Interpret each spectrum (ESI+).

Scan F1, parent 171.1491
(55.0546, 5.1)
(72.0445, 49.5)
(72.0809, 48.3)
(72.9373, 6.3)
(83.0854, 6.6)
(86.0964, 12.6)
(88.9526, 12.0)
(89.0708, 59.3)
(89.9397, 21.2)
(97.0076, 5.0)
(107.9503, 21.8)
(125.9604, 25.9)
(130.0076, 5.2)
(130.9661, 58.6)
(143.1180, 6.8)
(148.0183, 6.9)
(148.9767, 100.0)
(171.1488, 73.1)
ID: Best ion formula, uncertain: C9H19N2O+. Elutes at 2.5 min.

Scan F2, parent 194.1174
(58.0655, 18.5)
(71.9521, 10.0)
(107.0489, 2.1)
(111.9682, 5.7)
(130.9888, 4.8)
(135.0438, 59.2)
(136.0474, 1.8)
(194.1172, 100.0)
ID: Losses from the precursor: C3H9N to 135.0438. [M]+ of C11H16NO2; best candidate, uncertain: (4-carboxyphenyl)methyl-trimethylazanium, C[N+](C)(C)Cc1ccc(C(=O)O)cc1. Estimated probability 0.57. Elutes at 2.5 min.
Candidates for C11H16NO2 [M]+, with the chance of each: (4-carboxyphenyl)methyl-trimethylazanium, C[N+](C)(C)Cc1ccc(C(=O)O)cc1 57%; (3-carboxyphenyl)methyl-trimethylazanium, C[N+](C)(C)Cc1cccc(C(=O)O)c1 6%; not listed 37%

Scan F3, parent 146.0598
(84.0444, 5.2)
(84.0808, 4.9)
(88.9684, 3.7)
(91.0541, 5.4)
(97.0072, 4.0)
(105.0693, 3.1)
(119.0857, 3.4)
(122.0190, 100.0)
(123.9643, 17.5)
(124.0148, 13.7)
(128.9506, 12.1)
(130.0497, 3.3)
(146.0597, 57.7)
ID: The ion is C9H8NO+. Some main peaks are unassigned, so the spectrum may be mixed. Elutes at 2.6 min.

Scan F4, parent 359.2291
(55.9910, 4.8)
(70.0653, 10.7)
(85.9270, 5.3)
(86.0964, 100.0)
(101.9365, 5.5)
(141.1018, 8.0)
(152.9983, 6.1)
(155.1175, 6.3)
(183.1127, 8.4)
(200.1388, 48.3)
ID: [M+H]+ of C16H30N4O5; a weak lead is Asn-Ile-Leu, CCC(C)C(NC(=O)C(N)CC(N)=O)C(=O)NC(CC(C)C)C(=O)O or something close to it. Likely class: Polypeptides. Estimated probability 0.52. Elutes at 2.6 min.

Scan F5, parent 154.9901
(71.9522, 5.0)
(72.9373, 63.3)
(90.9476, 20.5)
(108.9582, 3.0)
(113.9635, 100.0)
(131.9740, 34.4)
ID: Likely inorganic or metal-containing ion. Estimated probability 0.80. Elutes at 2.9 min.

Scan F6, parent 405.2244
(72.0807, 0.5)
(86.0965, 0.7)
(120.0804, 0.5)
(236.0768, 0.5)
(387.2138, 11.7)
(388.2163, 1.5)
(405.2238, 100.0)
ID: Losses from the precursor: H2O to 387.2138. Likely formula C21H34O6 ([M+Na]+, ion C21H34NaO6+). A better scan would help confirm this. Estimated probability 0.91. Elutes at 2.9 min.
Candidates for C21H34O6 [M+Na]+, with the chance of each: Sarcostin, CC(O)C1(O)CCC2(O)C3(O)CC=C4CC(O)CCC4(C)C3CC(O)C12C 14%; CC(O)C1(O)CCC2(O)C3CC=C4CC(O)CCC4(C)C3C(O)C2(O)C1C 3%; not listed 83%

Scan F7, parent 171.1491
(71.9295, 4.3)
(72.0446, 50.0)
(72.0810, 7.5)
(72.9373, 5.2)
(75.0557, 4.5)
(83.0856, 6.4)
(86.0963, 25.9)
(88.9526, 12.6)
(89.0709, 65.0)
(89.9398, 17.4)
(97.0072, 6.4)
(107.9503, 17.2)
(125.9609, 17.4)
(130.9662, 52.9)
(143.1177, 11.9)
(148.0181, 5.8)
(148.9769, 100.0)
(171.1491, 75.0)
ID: Losses from the precursor: C2H4 to 143.1177. Best ion formula, uncertain: C9H19N2O+. Elutes at 2.9 min.

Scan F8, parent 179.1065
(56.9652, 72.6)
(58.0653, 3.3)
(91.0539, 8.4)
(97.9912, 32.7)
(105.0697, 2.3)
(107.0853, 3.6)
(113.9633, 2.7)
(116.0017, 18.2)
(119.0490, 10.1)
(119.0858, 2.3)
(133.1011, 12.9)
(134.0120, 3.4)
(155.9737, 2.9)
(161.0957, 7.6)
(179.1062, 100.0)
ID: Losses from the precursor: H2O to 161.0957, CH2O2 to 133.1011. The ion is C11H15O2+. A better scan would help confirm this. Elutes at 2.9 min.

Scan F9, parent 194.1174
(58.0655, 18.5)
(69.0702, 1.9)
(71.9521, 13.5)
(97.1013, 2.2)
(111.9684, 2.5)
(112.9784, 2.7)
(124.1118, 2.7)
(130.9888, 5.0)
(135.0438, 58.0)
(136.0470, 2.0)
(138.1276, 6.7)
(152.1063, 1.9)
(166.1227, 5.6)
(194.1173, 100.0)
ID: Losses from the precursor: C3H9N to 135.0438. Likely formula C11H16NO2 ([M]+, ion C11H16NO2+). Estimated probability 0.79. Elutes at 3.0 min.
Candidates for C11H16NO2 [M]+, with the chance of each: (4-carboxyphenyl)methyl-trimethylazanium, C[N+](C)(C)Cc1ccc(C(=O)O)cc1 48%; (3-carboxyphenyl)methyl-trimethylazanium, C[N+](C)(C)Cc1cccc(C(=O)O)c1 3%; not listed 49%

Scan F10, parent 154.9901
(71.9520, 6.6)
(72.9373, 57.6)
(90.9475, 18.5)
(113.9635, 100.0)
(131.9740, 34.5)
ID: Likely inorganic or metal-containing ion. Estimated probability 0.80. Elutes at 3.1 min.

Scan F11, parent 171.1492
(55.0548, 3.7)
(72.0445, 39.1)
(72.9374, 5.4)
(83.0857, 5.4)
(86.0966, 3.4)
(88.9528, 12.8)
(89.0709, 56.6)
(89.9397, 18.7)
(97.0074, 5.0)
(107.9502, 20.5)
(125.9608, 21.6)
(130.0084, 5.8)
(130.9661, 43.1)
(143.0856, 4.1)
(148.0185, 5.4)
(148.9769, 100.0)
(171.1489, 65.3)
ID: Best ion formula, uncertain: C9H19N2O+. Some main peaks are unassigned, so the spectrum may be mixed. Elutes at 3.1 min.

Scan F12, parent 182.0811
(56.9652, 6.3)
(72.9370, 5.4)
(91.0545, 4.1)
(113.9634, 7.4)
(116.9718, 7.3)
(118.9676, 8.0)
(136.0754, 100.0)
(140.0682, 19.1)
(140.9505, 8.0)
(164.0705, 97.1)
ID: Losses from the precursor: H2O to 164.0705, CH2O2 to 136.0754. Likely formula C9H11NO3 ([M+H]+, ion C9H12NO3+). Estimated probability 0.88. Elutes at 3.1 min.
Candidates for C9H11NO3 [M+H]+, with the chance of each: Tyrosine, NC(Cc1ccc(O)cc1)C(=O)O 13%; not listed 87%

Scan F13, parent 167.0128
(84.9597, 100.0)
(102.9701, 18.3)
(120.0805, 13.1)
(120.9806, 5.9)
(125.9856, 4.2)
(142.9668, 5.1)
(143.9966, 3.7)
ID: Reads as calcium adduct ion (CaC5H7N2O2+). Estimated probability 0.86. Elutes at 3.1 min.

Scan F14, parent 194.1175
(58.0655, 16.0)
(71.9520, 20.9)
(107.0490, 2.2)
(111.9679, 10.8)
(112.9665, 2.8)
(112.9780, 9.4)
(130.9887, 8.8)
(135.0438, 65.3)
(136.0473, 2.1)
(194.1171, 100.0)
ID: Losses from the precursor: C3H9N to 135.0438. Likely formula C11H16NO2 ([M]+, ion C11H16NO2+). Estimated probability 0.81. Elutes at 3.1 min.
Candidates for C11H16NO2 [M]+, with the chance of each: (4-carboxyphenyl)methyl-trimethylazanium, C[N+](C)(C)Cc1ccc(C(=O)O)cc1 48%; (3-carboxyphenyl)methyl-trimethylazanium, C[N+](C)(C)Cc1cccc(C(=O)O)c1 3%; not listed 49%

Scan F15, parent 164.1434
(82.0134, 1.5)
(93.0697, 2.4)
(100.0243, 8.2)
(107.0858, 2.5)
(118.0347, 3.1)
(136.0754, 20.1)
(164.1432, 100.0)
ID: The ion is C11H18N+. A better scan would help confirm this. Elutes at 3.2 min.

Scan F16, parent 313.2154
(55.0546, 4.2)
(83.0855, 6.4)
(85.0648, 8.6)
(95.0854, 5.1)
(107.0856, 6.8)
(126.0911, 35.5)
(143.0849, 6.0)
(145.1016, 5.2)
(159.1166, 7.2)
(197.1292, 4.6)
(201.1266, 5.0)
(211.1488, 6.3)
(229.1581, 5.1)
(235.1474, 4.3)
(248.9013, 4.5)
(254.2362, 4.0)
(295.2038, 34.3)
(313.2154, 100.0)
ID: Losses from the precursor: H2O to 295.2038. The ion is C21H29O2+. Elutes at 3.3 min.

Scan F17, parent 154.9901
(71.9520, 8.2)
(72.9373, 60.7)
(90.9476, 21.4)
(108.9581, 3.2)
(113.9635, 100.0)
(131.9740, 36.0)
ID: Likely inorganic or metal-containing ion. Estimated probability 0.80. Elutes at 3.5 min.

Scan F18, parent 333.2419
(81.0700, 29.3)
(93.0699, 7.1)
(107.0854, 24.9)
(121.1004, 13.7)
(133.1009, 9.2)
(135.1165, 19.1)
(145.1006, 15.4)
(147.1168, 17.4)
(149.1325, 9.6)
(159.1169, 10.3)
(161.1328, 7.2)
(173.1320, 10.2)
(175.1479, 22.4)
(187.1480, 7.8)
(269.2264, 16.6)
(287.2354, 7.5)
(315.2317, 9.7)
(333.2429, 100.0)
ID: Losses from the precursor: H2O to 315.2317, CH2O2 + H2O to 269.2264. Low-mass fragments fit 147.1168 C11H15+, 145.1006 C11H13+, 135.1165 C10H15+, 107.0854 C8H11+, 81.0700 C6H9+. Formula: undetermined. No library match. Elutes at 3.5 min.

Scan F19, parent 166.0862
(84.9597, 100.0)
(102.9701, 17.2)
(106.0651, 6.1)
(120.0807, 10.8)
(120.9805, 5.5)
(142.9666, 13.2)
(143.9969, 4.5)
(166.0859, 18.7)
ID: Losses from the precursor: CH2O2 to 120.0807. The ion is C9H12NO2+. Some main peaks are unassigned, so the spectrum may be mixed. Elutes at 3.5 min.

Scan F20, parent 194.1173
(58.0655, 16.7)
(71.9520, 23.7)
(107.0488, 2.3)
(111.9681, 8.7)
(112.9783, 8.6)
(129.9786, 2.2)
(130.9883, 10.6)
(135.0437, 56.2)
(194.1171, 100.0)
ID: Losses from the precursor: C3H9N to 135.0437. Likely formula C11H16NO2 ([M]+, ion C11H16NO2+). Estimated probability 0.81. Elutes at 3.5 min.
Candidates for C11H16NO2 [M]+, with the chance of each: (4-carboxyphenyl)methyl-trimethylazanium, C[N+](C)(C)Cc1ccc(C(=O)O)cc1 48%; (3-carboxyphenyl)methyl-trimethylazanium, C[N+](C)(C)Cc1cccc(C(=O)O)c1 3%; not listed 49%

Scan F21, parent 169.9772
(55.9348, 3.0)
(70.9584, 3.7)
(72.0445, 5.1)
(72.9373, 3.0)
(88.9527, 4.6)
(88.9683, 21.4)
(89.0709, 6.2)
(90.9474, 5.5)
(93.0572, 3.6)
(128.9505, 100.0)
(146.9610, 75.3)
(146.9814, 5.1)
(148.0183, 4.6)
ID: Likely inorganic or metal-containing ion. Estimated probability 0.80. Elutes at 3.6 min.

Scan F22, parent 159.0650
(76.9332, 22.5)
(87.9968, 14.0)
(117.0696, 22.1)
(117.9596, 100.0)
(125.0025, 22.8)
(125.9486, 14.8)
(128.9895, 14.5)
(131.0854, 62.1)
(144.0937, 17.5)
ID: Best ion formula, uncertain: C7H11O4+. A better scan would help confirm this. Elutes at 3.6 min.

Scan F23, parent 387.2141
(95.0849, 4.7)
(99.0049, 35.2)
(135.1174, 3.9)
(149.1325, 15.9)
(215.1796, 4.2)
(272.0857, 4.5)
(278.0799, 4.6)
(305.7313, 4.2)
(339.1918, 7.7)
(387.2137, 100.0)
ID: Best ion formula, uncertain: C21H32NaO5+. Estimated probability 0.59. Elutes at 3.7 min.
Candidates for C21H32O5 [M+Na]+, with the chance of each: Tetrahydrocortisone, CC12CCC(O)CC1CCC1C2C(=O)CC2(C)C1CCC2(O)C(=O)CO 6%; CC12CCC3C(CC(O)C4CC(OC(=O)CO)CCC43C)C1CCC2=O 5%; not listed 89%

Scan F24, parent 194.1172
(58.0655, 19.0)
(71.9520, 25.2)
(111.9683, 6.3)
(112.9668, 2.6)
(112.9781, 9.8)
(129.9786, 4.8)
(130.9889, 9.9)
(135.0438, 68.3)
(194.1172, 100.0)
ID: Losses from the precursor: C3H9N to 135.0438. Likely formula C11H16NO2 ([M]+, ion C11H16NO2+). Estimated probability 0.81. Elutes at 3.9 min.
Candidates for C11H16NO2 [M]+, with the chance of each: (4-carboxyphenyl)methyl-trimethylazanium, C[N+](C)(C)Cc1ccc(C(=O)O)cc1 48%; (3-carboxyphenyl)methyl-trimethylazanium, C[N+](C)(C)Cc1cccc(C(=O)O)c1 3%; not listed 49%

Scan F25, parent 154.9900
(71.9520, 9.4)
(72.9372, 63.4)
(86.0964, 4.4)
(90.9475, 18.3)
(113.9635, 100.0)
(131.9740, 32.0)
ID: Likely inorganic or metal-containing ion. Estimated probability 0.80. Elutes at 3.9 min.

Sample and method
Species: Rattus
MS platform: Q Exactive
Preparation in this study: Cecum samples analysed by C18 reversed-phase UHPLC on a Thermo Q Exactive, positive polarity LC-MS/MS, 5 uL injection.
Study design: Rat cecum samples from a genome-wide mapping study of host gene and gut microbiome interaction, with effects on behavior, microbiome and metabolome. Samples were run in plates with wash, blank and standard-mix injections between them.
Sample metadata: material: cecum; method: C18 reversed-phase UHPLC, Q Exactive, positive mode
Data set: SEED - Rat Cecum
